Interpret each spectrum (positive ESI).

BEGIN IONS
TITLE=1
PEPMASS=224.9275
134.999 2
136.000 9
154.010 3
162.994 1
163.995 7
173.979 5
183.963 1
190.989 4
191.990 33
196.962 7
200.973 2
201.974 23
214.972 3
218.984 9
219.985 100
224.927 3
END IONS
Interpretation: Likely inorganic or metal-containing ion. Confidence 0.65. Eluted at 0.5 min.

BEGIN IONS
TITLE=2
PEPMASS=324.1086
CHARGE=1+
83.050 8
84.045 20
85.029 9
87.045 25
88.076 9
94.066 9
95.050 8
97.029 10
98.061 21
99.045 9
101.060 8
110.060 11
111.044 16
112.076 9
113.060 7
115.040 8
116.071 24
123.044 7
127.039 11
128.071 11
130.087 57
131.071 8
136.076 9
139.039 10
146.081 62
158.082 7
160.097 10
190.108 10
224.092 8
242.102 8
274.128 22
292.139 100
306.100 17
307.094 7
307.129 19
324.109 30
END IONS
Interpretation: Tentative composition C15H18NO7+. This spectrum alone may not be enough to confirm it. Confidence 0.64. Eluted at 1.1 min.
Peak formulas, by exact mass: 83.050 C5H7O+; 84.045 C4H6NO+; 85.029 C4H5O2+; 87.045 C4H7O2+; 88.076 C4H10NO+; 94.066 C6H8N+; 95.050 C6H7O+; 97.029 C5H5O2+; 98.061 C5H8NO+; 99.045 C5H7O2+; 101.060 C5H9O2+; 110.060 C6H8NO+; 111.044 C6H7O2+; 112.076 C6H10NO+; 113.060 C6H9O2+; 115.040 C5H7O3+; 116.071 C5H10NO2+; 123.044 C7H7O2+; 127.039 C6H7O3+; 128.071 C6H10NO2+; 130.087 C6H12NO2+; 131.071 C6H11O3+; 136.076 C8H10NO+; 139.039 C7H7O3+; 146.081 C6H12NO3+; 158.082 C7H12NO3+; 160.097 C7H14NO3+; 224.092 C11H14NO4+; 242.102 C11H16NO5+; 324.109 precursor

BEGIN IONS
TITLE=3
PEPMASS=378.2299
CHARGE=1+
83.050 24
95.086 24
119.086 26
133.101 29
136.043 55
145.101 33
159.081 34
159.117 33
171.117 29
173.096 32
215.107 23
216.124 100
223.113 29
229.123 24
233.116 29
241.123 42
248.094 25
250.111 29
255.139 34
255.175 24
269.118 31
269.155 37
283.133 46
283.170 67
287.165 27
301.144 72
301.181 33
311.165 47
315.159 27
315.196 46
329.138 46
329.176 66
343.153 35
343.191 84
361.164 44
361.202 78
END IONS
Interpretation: Low-mass fragments fit 171.117 C13H15+, 159.117 C12H15+, 145.101 C11H13+, 133.101 C10H13+, 119.086 C9H11+, 95.086 C7H11+, 83.050 C5H7O+. Formula: undetermined. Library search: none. Eluted at 9.5 min.

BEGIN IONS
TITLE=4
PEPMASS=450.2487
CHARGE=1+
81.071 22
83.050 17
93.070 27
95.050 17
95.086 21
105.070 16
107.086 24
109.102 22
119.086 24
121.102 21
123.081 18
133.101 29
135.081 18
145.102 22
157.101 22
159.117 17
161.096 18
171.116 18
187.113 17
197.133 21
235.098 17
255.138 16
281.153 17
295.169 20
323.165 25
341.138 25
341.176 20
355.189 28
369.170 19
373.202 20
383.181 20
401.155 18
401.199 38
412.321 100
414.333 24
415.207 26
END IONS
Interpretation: Ion C24H36NO7+, likely [M+NH4]+ of C24H32O7; structure open. Confidence 0.97. Eluted at 9.8 min.
Peak formulas, by exact mass: 81.071 C6H9+; 83.050 C5H7O+; 93.070 C7H9+; 95.050 C6H7O+; 95.086 C7H11+; 105.070 C8H9+; 107.086 C8H11+; 109.102 C8H13+; 119.086 C9H11+; 121.102 C9H13+; 123.081 C8H11O+; 133.101 C10H13+; 135.081 C9H11O+; 145.102 C11H13+; 157.101 C12H13+; 159.117 C12H15+; 161.096 C11H13O+; 171.116 C13H15+; 187.113 C13H15O+; 197.133 C15H17+; 235.098 C13H15O4+; 255.138 C17H19O2+; 323.165 C21H23O3+; 341.176 C21H25O4+; 369.170 C22H25O5+; 373.202 C22H29O5+

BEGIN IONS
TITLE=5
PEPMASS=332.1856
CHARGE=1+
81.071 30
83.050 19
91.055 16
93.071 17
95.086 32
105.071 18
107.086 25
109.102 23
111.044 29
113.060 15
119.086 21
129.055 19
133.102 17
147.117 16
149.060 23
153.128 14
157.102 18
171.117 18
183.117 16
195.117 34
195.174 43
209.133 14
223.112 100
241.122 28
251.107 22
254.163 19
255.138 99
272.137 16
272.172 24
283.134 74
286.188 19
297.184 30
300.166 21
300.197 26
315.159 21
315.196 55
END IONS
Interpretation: Precursor loses NH3 to 315.159, C3H9NO2 to 241.122. Formula candidates: C19H26NO4+ (81% of fragment height). The first would be C19H22O4 as [M+NH4]+. Assuming C19H26NO4+: peaks explained: 315.159 C19H23O4+, 283.134 C18H19O3+, 255.138 C17H19O2+, 251.107 C17H15O2+, 241.122 C16H17O2+, 223.112 C16H15O+, 209.133 C16H17+, 195.174 C13H23O+, 195.117 C15H15+, 183.117 C14H15+, 171.117 C13H15+, 157.102 C12H13+, 153.128 C10H17O+, 149.060 C9H9O2+, 147.117 C11H15+, 133.102 C10H13+, 129.055 C6H9O3+, 119.086 C9H11+, 113.060 C6H9O2+, 111.044 C6H7O2+, 109.102 C8H13+, 107.086 C8H11+, 105.071 C8H9+, 95.086 C7H11+, 93.071 C7H9+, 91.055 C7H7+, 83.050 C5H7O+, 81.071 C6H9+. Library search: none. Eluted at 10.1 min.

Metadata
Source given for the study: environmental samples
Acquired on: Q Exactive
Preparation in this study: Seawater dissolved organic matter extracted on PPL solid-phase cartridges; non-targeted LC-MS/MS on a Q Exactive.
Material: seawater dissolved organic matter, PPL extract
Extract: PPL solid-phase extraction
Setting: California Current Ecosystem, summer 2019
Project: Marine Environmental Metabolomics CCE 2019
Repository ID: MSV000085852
